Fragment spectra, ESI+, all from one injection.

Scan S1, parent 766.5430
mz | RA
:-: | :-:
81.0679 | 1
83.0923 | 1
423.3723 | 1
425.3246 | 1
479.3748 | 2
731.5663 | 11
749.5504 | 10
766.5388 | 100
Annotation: Tentative composition C41H77NNaO10+. This ion alone may not settle the call. Observed at 10.3 min.

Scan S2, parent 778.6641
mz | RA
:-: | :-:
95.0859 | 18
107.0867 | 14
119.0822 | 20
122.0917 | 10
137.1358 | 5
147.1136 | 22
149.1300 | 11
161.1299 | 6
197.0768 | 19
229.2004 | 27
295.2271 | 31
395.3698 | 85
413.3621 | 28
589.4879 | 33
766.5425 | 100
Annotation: By mass alone: 107.0867 C8H11+, 95.0859 C7H11+. Formula: undetermined. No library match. Observed at 10.3 min.

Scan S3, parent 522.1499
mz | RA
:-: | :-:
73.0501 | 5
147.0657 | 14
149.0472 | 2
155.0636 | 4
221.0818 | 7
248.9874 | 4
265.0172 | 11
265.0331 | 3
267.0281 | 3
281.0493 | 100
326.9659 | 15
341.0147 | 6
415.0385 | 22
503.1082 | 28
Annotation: Reads as siloxane background ion. Confidence 0.95. Observed at 10.3 min.

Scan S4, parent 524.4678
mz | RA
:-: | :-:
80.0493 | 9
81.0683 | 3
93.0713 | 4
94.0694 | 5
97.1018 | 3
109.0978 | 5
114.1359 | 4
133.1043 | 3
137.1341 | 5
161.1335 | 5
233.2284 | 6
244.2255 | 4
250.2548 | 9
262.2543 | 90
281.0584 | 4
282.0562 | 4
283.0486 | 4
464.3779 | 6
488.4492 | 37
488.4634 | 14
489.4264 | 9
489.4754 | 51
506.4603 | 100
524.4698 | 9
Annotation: A weak lead: Cer 32:2;O3, C32H61NO4, [M+H]+. This scan alone may not settle the call. Confidence 0.55. Observed at 10.3 min.
Assigned peaks: m/z 80.0493 C5H6N+ | m/z 137.1341 C10H17+ | m/z 161.1335 C12H17+ | m/z 233.2284 C17H29+ | m/z 244.2255 C14H30NO2+ | m/z 250.2548 C17H32N+ | m/z 262.2543 C18H32N+ | m/z 488.4492 C32H58NO2+ loss of 2 H2O | m/z 489.4264 C32H57O3+ loss of H2O + NH3 | m/z 506.4603 C32H60NO3+ loss of H2O | m/z 524.4698 precursor

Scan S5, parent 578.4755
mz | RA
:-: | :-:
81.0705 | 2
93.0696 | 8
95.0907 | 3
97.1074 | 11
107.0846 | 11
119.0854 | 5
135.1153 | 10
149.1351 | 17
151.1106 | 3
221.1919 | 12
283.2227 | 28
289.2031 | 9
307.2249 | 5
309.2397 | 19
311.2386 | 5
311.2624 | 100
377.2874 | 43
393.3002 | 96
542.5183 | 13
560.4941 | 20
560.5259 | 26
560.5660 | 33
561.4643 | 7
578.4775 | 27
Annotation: Tentative composition C35H64NO5+. Confidence 0.53. Observed at 10.3 min.
Assigned peaks: m/z 93.0696 C7H9+ | m/z 107.0846 C8H11+ | m/z 119.0854 C9H11+ | m/z 221.1919 C15H25O+ | m/z 289.2031 C15H29O5+ | m/z 307.2249 C19H31O3+ | m/z 311.2386 C22H31O+ | m/z 393.3002 C24H41O4+ | m/z 578.4775 precursor

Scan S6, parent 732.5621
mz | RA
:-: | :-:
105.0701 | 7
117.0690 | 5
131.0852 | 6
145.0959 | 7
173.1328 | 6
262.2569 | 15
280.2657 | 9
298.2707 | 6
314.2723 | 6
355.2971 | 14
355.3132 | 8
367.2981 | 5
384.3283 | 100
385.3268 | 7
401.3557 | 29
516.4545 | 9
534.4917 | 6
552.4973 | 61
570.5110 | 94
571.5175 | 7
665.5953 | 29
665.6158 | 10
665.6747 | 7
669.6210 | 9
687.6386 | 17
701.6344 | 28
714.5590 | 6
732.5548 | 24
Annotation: Likely the lipid HexCer 34:1;O4 (C40H77NO10, [M+H]+). Confidence 0.75. Observed at 10.3 min.
Assigned peaks: m/z 105.0701 C8H9+ | m/z 117.0690 C9H9+ | m/z 131.0852 C10H11+ | m/z 173.1328 C13H17+ | m/z 280.2657 C18H34NO+ | m/z 355.2971 C25H39O+ | m/z 367.2981 C26H39O+ | m/z 384.3283 C26H42NO+ | m/z 534.4917 C34H64NO3+ | m/z 552.4973 C34H66NO4+ | m/z 570.5110 C34H68NO5+ | m/z 732.5548 precursor

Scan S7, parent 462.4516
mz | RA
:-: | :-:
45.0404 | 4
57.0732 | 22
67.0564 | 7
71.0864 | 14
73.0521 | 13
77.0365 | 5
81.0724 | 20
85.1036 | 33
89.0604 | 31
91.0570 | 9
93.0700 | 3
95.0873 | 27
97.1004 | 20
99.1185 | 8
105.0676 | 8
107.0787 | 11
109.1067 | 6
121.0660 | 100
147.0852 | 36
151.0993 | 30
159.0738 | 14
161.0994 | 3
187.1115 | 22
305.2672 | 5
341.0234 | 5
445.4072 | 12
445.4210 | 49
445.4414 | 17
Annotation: By mass alone: 121.0660 C8H9O+, 97.1004 C7H13+, 89.0604 C4H9O2+, 71.0864 C5H11+. Often a marker: 89.0604 (polyethylene glycol unit); isomers are possible. Formula: undetermined. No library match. Observed at 10.3 min.

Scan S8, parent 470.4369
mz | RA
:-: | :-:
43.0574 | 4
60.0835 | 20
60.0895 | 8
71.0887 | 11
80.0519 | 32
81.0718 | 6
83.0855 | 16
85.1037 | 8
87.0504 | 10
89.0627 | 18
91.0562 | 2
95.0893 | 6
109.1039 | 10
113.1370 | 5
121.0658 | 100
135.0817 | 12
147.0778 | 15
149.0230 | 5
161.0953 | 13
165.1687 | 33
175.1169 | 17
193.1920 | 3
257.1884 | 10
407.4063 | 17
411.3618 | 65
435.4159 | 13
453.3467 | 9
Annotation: Precursor loses C3H9N to 411.3618. By mass alone: 83.0855 C6H11+. Formula: undetermined. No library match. Observed at 10.3 min.

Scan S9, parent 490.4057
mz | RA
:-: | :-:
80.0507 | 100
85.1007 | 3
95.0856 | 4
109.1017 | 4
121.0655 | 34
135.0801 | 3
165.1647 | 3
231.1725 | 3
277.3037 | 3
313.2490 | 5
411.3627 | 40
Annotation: Tentative composition C34H52NO+. Confidence 0.77. Observed at 10.3 min.
Assigned peaks: m/z 80.0507 C5H6N+ | m/z 121.0655 C8H9O+ | m/z 411.3627 C29H47O+ loss of C5H5N

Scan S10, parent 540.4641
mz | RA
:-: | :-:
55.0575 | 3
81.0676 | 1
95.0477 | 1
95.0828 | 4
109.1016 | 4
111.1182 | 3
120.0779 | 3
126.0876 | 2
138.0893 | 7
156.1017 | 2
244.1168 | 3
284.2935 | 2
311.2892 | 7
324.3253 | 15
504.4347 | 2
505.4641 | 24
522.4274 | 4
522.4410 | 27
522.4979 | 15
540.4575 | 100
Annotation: Tentative composition C32H62NO5+. This scan alone may not settle the call. Observed at 10.4 min.

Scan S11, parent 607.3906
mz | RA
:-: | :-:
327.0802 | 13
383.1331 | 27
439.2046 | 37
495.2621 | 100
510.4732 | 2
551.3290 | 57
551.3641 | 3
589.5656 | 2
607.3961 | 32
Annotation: C38H56O4P+; most likely C38H55O4P as [M+H]+. No structure assigned. Confidence 0.86. Observed at 10.4 min.
Assigned peaks: m/z 439.2046 C26H32O4P+ | m/z 495.2621 C30H40O4P+ | m/z 551.3290 C34H48O4P+ loss of C4H8 | m/z 607.3961 precursor
Ranked candidates for C38H55O4P [M+H]+: CC(C)(C)c1ccc(OP(=O)(Oc2ccc(C(C)(C)C)cc2C(C)(C)C)Oc2ccc(C(C)(C)C)cc2C(C)(C)C)cc1 (in silico) 0.16 | (2-tert-butylphenyl) bis(2,4-ditert-butylphenyl) phosphate, CC(C)(C)c1ccc(OP(=O)(Oc2ccccc2C(C)(C)C)Oc2ccc(C(C)(C)C)cc2C(C)(C)C)c(C(C)(C)C)c1 0.04 | something else 0.80

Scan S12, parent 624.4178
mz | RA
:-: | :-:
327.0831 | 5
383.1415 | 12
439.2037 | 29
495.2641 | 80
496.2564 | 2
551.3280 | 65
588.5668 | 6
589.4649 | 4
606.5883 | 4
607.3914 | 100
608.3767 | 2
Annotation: Tentative composition C38H59NO4P+. Confidence 0.64. Observed at 10.4 min.
Assigned peaks: m/z 383.1415 C22H24O4P+ | m/z 439.2037 C26H32O4P+ | m/z 495.2641 C30H40O4P+ | m/z 551.3280 C34H48O4P+ loss of C4H11N | m/z 607.3914 C38H56O4P+ loss of NH3
Ranked candidates for C38H55O4P [M+NH4]+: CC(C)(C)c1ccc(OP(=O)(Oc2ccc(C(C)(C)C)cc2C(C)(C)C)Oc2ccc(C(C)(C)C)cc2C(C)(C)C)cc1 (in silico) 0.15 | something else 0.85

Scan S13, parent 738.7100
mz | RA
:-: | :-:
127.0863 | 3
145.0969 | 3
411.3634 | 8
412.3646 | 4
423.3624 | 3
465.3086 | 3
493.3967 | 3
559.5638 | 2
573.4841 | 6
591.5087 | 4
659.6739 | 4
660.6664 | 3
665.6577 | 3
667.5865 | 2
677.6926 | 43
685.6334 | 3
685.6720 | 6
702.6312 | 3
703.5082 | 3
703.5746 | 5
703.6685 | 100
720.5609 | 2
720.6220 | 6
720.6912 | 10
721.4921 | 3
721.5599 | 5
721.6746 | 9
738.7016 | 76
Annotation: Precursor loses H2O + NH3 to 703.6685. Ranked ion formulas (unconfirmed): C50H92NO2+ (score 0.68, explains 55%). If right, neutral C50H88O2, [M+NH4]+. Assuming C50H92NO2+: fragment formulas: 677.6926 C49H89+, 659.6739 C45H87O2+, 411.3634 C29H47O+. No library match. Observed at 10.4 min.

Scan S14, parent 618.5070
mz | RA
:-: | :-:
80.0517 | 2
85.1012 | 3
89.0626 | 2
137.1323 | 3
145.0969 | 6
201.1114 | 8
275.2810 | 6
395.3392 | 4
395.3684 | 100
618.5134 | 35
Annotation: Tentative composition C38H68NO5+. This scan alone may not settle the call. Confidence 0.70. Observed at 10.4 min.
Assigned peaks: m/z 201.1114 C10H17O4+ | m/z 395.3684 C29H47+ | m/z 618.5134 precursor

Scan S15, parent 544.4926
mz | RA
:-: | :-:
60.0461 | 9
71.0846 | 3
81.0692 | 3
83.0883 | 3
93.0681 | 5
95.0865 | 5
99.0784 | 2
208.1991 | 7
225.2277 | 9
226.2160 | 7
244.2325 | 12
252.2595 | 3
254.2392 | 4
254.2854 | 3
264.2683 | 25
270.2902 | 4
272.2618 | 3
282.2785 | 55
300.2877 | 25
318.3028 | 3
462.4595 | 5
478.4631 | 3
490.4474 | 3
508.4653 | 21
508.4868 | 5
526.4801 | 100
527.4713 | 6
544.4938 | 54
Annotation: A weak lead: Cer 32:0;O4, C32H65NO5, [M+H]+. Confidence 0.62. Observed at 10.4 min.
Assigned peaks: m/z 95.0865 C7H11+ | m/z 226.2160 C14H28NO+ | m/z 264.2683 C18H34N+ | m/z 282.2785 C18H36NO+ | m/z 300.2877 C18H38NO2+ | m/z 526.4801 C32H64NO4+ loss of H2O | m/z 527.4713 C32H63O5+ loss of NH3 | m/z 544.4938 precursor

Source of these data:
Source given for the study: unidentified soil organisms
Acquired on: TripleTOF 5600
Study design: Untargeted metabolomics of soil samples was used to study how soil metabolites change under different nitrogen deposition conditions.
Method: positive mode, TripleTOF 5600
Material: soil
Dataset: Nitrogen deposition soil samples
Tags: untargeted soil metabolomics
